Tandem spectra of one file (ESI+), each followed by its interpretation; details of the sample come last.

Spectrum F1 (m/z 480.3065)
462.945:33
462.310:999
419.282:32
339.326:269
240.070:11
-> Tentative composition C23H47NO7P+. This scan alone may not settle the call. Much of the strong signal is not assigned to this ion. RT 484 s.

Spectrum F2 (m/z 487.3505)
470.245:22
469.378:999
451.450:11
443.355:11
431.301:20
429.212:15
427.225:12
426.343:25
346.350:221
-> Tentative composition C29H47N2O4+. This scan alone may not settle the call. Much of the strong signal is not assigned to this ion. RT 490 s.

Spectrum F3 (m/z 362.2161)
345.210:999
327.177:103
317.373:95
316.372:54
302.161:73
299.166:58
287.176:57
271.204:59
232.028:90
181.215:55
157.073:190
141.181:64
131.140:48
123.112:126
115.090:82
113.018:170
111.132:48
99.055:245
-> The ion is C17H32NO7+. This scan alone may not settle the call. RT 493 s.

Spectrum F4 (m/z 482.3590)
482.359:643 C24H53NO6P+ precursor
464.348:10
184.073:225 C5H15NO4P+
125.000:41 C2H6O4P+
104.107:999 C5H14NO+
-> Likely the lipid LPC O-16:0 (C24H52NO6P, [M+H]+). RT 494 s.

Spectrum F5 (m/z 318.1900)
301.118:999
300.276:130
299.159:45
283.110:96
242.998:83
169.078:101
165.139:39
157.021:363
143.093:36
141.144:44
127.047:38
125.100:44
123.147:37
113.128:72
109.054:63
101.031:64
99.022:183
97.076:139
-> The ion is C15H28NO6+. This scan alone may not settle the call. Much of the strong signal is not assigned to this ion. RT 507 s.

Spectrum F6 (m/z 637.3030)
637.304:373 C33H51O8P2+ precursor
581.241:999 C29H43O8P2+
525.179:360 C25H35O8P2+
469.116:41 C21H27O8P2+
393.085:180 C15H23O8P2+
337.023:69 C11H15O8P2+
239.047:12
147.117:16
-> [M+H]+ of C33H50O8P2; best candidate, uncertain: CC(C)(C)c1ccc(OP2(=O)OCC3(CO2)COP(=O)(Oc2ccc(C(C)(C)C)cc2C(C)(C)C)OC3)c(C(C)(C)C)c1. This scan alone may not settle the call. RT 507 s.
Possible structures for C33H50O8P2 [M+H]+ (probability): CC(C)(C)c1ccc(OP2(=O)OCC3(CO2)COP(=O)(Oc2ccc(C(C)(C)C)cc2C(C)(C)C)OC3)c(C(C)(C)C)c1: 0.60 | not listed: 0.40

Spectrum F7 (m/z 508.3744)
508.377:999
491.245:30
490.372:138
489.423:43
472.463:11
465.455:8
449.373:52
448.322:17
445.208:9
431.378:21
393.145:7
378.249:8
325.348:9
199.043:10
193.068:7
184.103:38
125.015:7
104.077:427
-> Tentative composition C26H55NO6P+. RT 510 s.

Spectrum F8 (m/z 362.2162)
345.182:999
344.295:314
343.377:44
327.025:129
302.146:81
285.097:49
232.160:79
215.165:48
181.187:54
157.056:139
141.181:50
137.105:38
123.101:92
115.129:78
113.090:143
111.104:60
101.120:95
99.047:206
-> The ion is C17H32NO7+. This scan alone may not settle the call. RT 525 s.

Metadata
Acquired on: LTQ Velos ETD
Study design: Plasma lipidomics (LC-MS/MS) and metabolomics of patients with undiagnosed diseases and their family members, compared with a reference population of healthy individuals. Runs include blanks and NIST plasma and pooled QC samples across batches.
Run type: pooled QC
Method: LC-MS/MS lipidomics, positive mode
Data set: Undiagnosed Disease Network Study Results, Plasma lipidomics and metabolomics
